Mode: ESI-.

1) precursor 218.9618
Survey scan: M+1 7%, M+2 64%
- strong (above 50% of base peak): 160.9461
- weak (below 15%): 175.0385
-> Best ion formula, uncertain: C8H5Cl2O3-. A better scan would help confirm this. Much of the strong signal is not assigned to this ion. RT = 23.4 min CE 35.

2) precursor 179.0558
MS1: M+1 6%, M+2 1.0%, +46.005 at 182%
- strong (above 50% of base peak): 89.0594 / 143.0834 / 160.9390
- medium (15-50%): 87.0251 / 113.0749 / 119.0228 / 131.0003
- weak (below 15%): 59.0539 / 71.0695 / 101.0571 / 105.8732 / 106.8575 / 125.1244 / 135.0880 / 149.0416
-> Best ion formula, uncertain: C6H11O6-. This ion alone may not settle the call. Much of the strong signal is not assigned to this ion. RT = 23.4 min CE 35.

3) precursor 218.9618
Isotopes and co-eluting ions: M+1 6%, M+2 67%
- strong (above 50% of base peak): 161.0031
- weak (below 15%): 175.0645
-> The ion is C8H5Cl2O3-. A better scan would help confirm this. Much of the strong signal is not assigned to this ion. RT = 23.5 min CE 35.

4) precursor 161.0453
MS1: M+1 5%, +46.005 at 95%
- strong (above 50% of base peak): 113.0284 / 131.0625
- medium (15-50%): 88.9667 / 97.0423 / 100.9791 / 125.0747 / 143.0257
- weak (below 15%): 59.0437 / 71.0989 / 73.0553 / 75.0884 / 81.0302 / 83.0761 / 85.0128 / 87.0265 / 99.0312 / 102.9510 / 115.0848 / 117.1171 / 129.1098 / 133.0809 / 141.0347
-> Best ion formula, uncertain: C6H9O5-. A better scan would help confirm this. Much of the strong signal is not assigned to this ion. RT = 23.5 min CE 35.

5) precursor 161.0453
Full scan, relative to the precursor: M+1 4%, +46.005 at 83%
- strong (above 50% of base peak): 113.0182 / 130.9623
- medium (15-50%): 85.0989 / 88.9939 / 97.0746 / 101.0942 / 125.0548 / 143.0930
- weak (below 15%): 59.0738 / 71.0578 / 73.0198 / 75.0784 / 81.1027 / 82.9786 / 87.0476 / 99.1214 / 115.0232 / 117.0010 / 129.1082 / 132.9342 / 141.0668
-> Best ion formula, uncertain: C6H9O5-. A better scan would help confirm this. Much of the strong signal is not assigned to this ion. RT = 23.5 min CE 35.

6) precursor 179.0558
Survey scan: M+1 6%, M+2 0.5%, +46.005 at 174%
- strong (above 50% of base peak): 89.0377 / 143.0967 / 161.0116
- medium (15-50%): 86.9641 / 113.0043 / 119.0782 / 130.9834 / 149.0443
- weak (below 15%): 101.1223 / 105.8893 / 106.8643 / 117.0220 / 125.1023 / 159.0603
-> Best ion formula, uncertain: C6H11O6-. This ion alone may not settle the call. Much of the strong signal is not assigned to this ion. RT = 23.6 min CE 35.

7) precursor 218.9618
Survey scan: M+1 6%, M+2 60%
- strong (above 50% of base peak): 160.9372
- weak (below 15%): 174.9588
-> Best ion formula, uncertain: C8H5Cl2O3-. Much of the strong signal is not assigned to this ion. RT = 23.6 min CE 35.

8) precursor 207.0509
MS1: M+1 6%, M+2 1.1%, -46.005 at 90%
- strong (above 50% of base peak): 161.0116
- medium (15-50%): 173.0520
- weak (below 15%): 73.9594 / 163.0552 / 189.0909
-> Best ion formula, uncertain: C7H11O7-. This ion alone may not settle the call. Much of the strong signal is not assigned to this ion. RT = 23.6 min CE 35.

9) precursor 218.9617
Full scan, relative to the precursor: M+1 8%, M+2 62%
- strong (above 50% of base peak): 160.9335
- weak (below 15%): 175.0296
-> Best ion formula, uncertain: C8H5Cl2O3-. Much of the strong signal is not assigned to this ion. RT = 23.6 min CE 35.

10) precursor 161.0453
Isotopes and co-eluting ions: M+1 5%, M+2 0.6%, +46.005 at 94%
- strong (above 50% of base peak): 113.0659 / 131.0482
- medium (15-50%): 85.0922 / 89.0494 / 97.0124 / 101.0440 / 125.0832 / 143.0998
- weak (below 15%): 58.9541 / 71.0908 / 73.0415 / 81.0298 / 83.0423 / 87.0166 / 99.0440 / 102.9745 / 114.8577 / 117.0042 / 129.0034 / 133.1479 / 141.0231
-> Best ion formula, uncertain: C6H9O5-. A better scan would help confirm this. Much of the strong signal is not assigned to this ion. RT = 23.6 min CE 35.

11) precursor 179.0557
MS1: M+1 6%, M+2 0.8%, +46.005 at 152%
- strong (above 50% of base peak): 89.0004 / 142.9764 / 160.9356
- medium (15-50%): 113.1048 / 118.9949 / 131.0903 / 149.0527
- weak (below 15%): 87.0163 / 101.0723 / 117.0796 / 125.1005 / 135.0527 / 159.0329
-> Best ion formula, uncertain: C6H11O6-. This ion alone may not settle the call. Much of the strong signal is not assigned to this ion. RT = 23.6 min CE 35.

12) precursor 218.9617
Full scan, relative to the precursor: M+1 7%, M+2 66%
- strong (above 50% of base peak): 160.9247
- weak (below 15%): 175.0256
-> Best ion formula, uncertain: C8H5Cl2O3-. Much of the strong signal is not assigned to this ion. RT = 23.6 min CE 35.

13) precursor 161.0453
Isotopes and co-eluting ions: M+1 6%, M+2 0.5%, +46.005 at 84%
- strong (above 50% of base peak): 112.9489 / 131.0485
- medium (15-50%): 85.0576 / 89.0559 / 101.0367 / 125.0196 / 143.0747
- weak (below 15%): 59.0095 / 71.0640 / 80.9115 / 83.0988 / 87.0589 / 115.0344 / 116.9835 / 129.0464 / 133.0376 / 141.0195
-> Best ion formula, uncertain: C6H9O5-. A better scan would help confirm this. Much of the strong signal is not assigned to this ion. RT = 23.6 min CE 35.

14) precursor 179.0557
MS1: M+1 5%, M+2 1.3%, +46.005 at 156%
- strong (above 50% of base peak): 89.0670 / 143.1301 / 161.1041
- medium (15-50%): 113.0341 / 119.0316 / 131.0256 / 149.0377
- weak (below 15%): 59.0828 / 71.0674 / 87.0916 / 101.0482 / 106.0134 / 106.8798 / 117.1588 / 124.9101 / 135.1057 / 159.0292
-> Best ion formula, uncertain: C6H11O6-. This ion alone may not settle the call. Much of the strong signal is not assigned to this ion. RT = 23.6 min CE 35.

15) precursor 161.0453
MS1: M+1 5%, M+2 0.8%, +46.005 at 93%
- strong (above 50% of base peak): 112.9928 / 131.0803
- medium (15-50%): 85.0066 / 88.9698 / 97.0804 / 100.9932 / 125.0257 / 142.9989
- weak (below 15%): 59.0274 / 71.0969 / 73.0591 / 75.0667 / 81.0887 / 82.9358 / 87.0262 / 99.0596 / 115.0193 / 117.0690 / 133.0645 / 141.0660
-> Best ion formula, uncertain: C6H9O5-. A better scan would help confirm this. Much of the strong signal is not assigned to this ion. RT = 23.7 min CE 35.

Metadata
Listed for the study as a whole: Jatropha curcas, blank sample
Acquired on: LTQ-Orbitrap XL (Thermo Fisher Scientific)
Run details: organism: Jatropha curcas; isolate: KDRI2022_SE15_JC0003; dev stage: stage 3; tissue: fruit
Title: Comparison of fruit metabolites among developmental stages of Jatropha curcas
